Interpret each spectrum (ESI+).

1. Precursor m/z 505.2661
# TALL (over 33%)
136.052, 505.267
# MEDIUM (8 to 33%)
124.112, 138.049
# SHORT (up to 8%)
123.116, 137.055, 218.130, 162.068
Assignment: Fragments with one fitting formula: 124.112 C8H14N+, 123.116 C9H15+. Formula: undetermined. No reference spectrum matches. Elutes at 885 s.

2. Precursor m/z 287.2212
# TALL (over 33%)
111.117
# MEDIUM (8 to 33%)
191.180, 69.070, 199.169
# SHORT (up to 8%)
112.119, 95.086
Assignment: Likely 2,2,4-Trimethyl-1,3-pentadienol diisobutyrate, CC(C)C(=O)OCC(C)(C)C(OC(=O)C(C)C)C(C)C (C16H30O4, [M+H]+). Elutes at 788 s.
Chance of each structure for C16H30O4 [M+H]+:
  2,2,4-Trimethyl-1,3-pentadienol diisobutyrate, CC(C)C(=O)OCC(C)(C)C(OC(=O)C(C)C)C(C)C (90%)
  something else (10%)

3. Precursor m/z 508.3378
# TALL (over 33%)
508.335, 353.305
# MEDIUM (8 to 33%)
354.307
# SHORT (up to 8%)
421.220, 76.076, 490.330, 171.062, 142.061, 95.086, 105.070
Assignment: Mass differences fit H2O to 490.330. Ion C25H51NO7P+, likely [M+H]+ of C25H50NO7P; structure open. A better scan would help confirm this. Elutes at 764 s.
Chance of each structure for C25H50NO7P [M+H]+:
  CCCCCCCCCC=CCCCCCCCC(=O)OCC(O)COP(=O)(O)OCCNC (in silico) (11%)
  CCCCCCC1CC1CCCCCCCCCC(=O)OCC(O)COP(=O)(O)OCCNC (in silico) (3%)
  something else (86%)

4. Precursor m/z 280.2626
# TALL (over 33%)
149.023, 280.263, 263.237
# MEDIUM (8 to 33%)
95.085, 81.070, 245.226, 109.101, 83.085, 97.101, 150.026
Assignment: Mass differences fit NH3 to 263.237, H2O + NH3 to 245.226. Composition C18H34NO+; not identified further. Elutes at 818 s.

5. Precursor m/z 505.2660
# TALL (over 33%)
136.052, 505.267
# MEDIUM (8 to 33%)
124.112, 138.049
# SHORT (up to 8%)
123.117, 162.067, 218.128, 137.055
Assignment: Fragments with one fitting formula: 124.112 C8H14N+, 123.117 C9H15+. Formula: undetermined. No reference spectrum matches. Elutes at 882 s.

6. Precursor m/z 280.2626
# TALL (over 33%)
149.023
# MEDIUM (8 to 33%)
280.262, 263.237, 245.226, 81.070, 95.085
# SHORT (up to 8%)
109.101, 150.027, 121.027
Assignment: Mass differences fit NH3 to 263.237, H2O + NH3 to 245.226. Best ion formula, uncertain: C18H34NO+. Some main peaks are unassigned, so the spectrum may be mixed. Elutes at 833 s.

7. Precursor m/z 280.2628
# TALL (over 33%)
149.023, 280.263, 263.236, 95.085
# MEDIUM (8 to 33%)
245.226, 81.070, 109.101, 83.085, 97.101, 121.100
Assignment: Mass differences fit NH3 to 263.236, H2O + NH3 to 245.226. Composition C18H34NO+; not identified further. Elutes at 820 s.

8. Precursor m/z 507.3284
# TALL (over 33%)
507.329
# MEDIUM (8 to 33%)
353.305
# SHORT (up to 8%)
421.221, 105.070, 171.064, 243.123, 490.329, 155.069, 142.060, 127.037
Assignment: Best ion formula, uncertain: C27H48NaO7+. Elutes at 767 s.
Chance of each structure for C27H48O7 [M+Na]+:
  CCCCCCC(C)(C)c1ccc(OCCOCCOCCOCCOCCOCCO)cc1 (20%)
  something else (80%)

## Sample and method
Source: Burkholderia cenocepacia
Instrument: impact II
Sample: genotype: wild type; medium: M9 minimal medium; method: positive mode, impact II; strain: K56-2; extract: ethyl acetate
Data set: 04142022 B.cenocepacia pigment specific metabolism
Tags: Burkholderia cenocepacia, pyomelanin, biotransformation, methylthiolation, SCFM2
